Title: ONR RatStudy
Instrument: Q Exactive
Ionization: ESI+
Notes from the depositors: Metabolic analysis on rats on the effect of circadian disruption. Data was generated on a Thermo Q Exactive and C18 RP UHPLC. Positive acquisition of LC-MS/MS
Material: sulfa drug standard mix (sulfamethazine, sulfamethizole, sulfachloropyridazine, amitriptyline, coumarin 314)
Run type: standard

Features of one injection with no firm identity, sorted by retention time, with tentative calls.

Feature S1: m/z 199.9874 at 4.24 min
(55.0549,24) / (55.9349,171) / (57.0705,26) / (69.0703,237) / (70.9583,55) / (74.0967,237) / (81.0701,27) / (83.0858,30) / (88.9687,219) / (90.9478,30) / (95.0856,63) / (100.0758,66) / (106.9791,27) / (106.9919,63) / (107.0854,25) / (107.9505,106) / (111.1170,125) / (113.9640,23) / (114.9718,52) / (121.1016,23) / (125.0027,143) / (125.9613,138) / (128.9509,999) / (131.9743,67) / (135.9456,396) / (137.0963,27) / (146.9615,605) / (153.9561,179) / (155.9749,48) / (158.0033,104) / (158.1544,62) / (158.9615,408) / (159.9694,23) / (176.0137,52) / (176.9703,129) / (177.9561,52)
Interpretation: Reads as inorganic or metal-containing ion.

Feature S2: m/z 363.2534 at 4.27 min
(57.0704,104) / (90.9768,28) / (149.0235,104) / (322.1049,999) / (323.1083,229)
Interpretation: C22H35O4+; most likely C22H34O4 as [M+H]+. No structure assigned. Much of the strong signal is not assigned to this ion.

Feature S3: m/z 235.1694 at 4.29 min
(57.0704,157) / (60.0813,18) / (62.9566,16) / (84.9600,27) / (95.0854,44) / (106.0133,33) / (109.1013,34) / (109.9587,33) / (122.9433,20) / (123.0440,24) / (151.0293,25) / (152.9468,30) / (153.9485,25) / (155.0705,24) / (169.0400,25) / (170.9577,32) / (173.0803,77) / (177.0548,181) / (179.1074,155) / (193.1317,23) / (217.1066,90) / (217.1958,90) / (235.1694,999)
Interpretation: C15H23O2+; most likely C15H22O2 as [M+H]+. No structure assigned.

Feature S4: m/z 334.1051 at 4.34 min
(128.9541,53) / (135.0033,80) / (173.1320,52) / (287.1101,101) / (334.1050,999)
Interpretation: Ion formula probably C18H17NNaO4+. This ion alone may not settle the call.

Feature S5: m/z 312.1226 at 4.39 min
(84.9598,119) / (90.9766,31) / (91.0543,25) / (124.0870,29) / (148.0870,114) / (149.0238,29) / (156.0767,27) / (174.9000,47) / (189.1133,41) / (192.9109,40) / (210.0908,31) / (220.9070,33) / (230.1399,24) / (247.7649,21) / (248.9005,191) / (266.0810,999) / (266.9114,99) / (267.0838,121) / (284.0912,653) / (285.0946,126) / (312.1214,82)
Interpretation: Neutral losses: C2H4 to 284.0912, C2H6O to 266.0810. Formula: undetermined. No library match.

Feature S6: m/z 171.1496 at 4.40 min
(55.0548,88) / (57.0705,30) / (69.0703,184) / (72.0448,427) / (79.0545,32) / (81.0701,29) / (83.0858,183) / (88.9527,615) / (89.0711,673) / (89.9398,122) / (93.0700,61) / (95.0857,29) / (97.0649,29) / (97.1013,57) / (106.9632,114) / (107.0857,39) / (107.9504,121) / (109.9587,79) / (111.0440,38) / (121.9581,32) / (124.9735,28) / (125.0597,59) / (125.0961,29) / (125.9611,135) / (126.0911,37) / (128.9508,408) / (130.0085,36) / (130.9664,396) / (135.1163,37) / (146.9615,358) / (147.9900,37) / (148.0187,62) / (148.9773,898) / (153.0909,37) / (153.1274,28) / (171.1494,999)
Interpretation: The ion is C9H19N2O+. Much of the strong signal is not assigned to this ion.

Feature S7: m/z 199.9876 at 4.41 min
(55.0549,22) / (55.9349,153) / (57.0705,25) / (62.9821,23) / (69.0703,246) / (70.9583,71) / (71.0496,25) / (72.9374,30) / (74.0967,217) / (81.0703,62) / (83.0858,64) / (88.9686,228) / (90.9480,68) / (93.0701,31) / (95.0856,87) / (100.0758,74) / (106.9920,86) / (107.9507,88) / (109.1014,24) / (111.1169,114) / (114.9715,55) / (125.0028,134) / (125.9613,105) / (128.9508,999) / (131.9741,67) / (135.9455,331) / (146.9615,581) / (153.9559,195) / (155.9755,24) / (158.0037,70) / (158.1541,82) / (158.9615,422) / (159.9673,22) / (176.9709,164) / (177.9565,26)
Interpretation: Reads as inorganic or metal-containing ion.

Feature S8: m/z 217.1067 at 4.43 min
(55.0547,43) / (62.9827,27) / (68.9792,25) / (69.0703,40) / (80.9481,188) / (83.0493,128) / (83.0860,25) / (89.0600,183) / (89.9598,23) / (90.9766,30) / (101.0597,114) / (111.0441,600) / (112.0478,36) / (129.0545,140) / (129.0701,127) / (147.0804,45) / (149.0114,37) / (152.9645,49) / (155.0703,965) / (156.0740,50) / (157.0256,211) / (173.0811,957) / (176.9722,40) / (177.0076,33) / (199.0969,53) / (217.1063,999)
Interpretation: [M+H]+ of C10H16O5; a weak lead is Lactone G (AA-DEG), O=C1CCCCC(=O)OCCOCCO1 or something close to it.
Possible structures for C10H16O5 [M+H]+ (probability): Lactone G (AA-DEG), O=C1CCCCC(=O)OCCOCCO1, p=0.48; not listed, p=0.52
Fragment ions: 55.0547 = C4H7+; 69.0703 = C5H9+; 83.0493 = C5H7O+; 89.0600 = C4H9O2+; 101.0597 = C5H9O2+; 111.0441 = C6H7O2+; 129.0545 = C6H9O3+ (loss of C4H8O2); 155.0703 = C8H11O3+ (loss of C2H6O2); 173.0811 = C8H13O4+ (loss of C2H4O); 199.0969 = C10H15O4+ (loss of H2O); 217.1063 = C10H17O5+ (precursor)

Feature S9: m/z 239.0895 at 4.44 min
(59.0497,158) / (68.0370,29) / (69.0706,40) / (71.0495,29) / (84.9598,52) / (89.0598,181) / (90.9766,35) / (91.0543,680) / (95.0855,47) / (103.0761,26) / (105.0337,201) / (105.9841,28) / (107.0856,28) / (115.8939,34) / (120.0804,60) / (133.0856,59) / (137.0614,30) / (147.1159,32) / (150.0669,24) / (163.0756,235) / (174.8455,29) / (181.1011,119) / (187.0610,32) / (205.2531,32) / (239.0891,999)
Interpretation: Tentatively Lactone G (AA-DEG), O=C1CCCCC(=O)OCCOCCO1 (C10H16O5, [M+Na]+). This ion alone may not settle the call.
Fragment ions: 59.0497 = C3H7O+; 69.0706 = C5H9+; 71.0495 = C4H7O+; 89.0598 = C4H9O2+; 91.0543 = C7H7+; 95.0855 = C7H11+; 105.0337 = C7H5O+; 107.0856 = C8H11+; 133.0856 = C6H13O3+; 163.0756 = C10H11O2+ (loss of H5NaO3); 187.0610 = C8H11O5+ (loss of C2H5Na); 239.0891 = C10H16NaO5+ (precursor)

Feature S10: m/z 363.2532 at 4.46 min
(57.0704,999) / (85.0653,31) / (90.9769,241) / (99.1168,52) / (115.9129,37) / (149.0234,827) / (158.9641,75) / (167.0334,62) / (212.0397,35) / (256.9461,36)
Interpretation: [M+H]+ of C22H34O4; a weak lead is Diheptyl phthalate, CCCCCCCOC(=O)c1ccccc1C(=O)OCCCCCCC or something close to it.
Possible structures for C22H34O4 [M+H]+ (probability): Diisoheptyl phthalate, CC(C)CCCCOC(=O)c1ccccc1C(=O)OCCCCC(C)C, p=0.30; Diheptyl phthalate, CCCCCCCOC(=O)c1ccccc1C(=O)OCCCCCCC, p=0.13; bis(4,4-dimethylpentyl) benzene-1,2-dicarboxylate, CC(C)(C)CCCOC(=O)c1ccccc1C(=O)OCCCC(C)(C)C, p=0.08; bis(2-ethylpentyl) benzene-1,2-dicarboxylate, CCCC(CC)COC(=O)c1ccccc1C(=O)OCC(CC)CCC, p=0.05; bis(4-methylhexyl) benzene-1,2-dicarboxylate, CCC(C)CCCOC(=O)c1ccccc1C(=O)OCCCC(C)CC, p=0.05; not listed, p=0.39
Fragment ions: 57.0704 = C4H9+; 99.1168 = C7H15+; 149.0234 = C8H5O3+; 167.0334 = C8H7O4+

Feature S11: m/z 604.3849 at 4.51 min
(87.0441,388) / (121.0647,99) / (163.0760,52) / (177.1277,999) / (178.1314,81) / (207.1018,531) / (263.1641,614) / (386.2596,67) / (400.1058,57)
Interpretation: Likely Cc1cc(CCC(=O)OCCOCCOCCOC(=O)CCc2cc(C)c(O)c(C(C)(C)C)c2)cc(C(C)(C)C)c1O (C34H50O8, [M+NH4]+).
Possible structures for C34H50O8 [M+NH4]+ (probability): Cc1cc(CCC(=O)OCCOCCOCCOC(=O)CCc2cc(C)c(O)c(C(C)(C)C)c2)cc(C(C)(C)C)c1O, p=0.85; not listed, p=0.15
Fragment ions: 87.0441 = C4H7O2+; 121.0647 = C8H9O+; 163.0760 = C10H11O2+; 177.1277 = C12H17O+ (*Cc1cc(C)c(O)c(C(C)(C)C)c1); 207.1018 = C12H15O3+; 263.1641 = C16H23O3+ (*CCOC(=O)CCc1cc(C)c(O)c(C(C)(C)C)c1)

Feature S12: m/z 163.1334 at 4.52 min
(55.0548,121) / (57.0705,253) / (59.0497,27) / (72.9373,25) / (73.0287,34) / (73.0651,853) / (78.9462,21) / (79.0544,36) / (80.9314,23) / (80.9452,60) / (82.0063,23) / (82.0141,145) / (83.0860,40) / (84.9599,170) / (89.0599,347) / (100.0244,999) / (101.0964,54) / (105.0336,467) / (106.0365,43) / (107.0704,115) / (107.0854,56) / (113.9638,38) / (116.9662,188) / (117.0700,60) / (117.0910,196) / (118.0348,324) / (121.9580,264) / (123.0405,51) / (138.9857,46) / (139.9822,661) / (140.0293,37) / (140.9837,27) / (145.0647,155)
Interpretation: The ion is C8H19O3+. Much of the strong signal is not assigned to this ion.

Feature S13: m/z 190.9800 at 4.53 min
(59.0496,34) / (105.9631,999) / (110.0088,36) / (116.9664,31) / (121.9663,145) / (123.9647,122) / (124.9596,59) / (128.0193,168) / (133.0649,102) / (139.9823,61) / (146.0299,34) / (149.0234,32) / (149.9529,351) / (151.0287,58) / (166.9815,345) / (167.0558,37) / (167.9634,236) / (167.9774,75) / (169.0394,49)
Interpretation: Reads as inorganic or metal-containing ion.

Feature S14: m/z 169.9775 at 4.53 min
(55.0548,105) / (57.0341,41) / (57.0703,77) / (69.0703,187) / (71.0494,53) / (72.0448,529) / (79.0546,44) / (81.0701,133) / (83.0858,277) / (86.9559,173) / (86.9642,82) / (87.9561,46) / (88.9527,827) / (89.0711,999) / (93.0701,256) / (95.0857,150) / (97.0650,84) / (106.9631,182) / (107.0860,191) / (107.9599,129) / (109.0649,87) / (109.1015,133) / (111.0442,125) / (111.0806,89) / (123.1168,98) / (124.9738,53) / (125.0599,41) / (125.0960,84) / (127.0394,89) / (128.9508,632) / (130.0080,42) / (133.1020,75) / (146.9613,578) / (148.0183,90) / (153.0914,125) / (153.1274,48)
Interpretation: Formula: undetermined. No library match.

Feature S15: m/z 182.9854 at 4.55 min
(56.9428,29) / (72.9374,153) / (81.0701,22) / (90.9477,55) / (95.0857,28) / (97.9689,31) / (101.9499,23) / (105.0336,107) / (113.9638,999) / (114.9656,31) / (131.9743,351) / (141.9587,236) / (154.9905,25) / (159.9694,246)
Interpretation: Reads as inorganic or metal-containing ion.

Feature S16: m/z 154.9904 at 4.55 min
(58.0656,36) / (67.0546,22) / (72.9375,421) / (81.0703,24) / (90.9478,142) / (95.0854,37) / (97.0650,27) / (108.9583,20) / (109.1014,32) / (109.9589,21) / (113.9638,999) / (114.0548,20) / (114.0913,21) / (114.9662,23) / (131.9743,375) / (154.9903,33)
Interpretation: Reads as inorganic or metal-containing ion.
